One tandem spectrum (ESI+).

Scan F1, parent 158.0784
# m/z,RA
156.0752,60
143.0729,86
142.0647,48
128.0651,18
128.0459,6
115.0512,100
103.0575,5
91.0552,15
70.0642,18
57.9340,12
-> By mass alone: 70.0642 C4H8N+. Often a marker: 70.0642 (proline immonium); isomers are possible. It comes off at 2331 s.

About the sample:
Source given for the study: vinegar
Instrument: Agilent 5977B,  TripleTOF5600
Material: commercial vinegar
Title: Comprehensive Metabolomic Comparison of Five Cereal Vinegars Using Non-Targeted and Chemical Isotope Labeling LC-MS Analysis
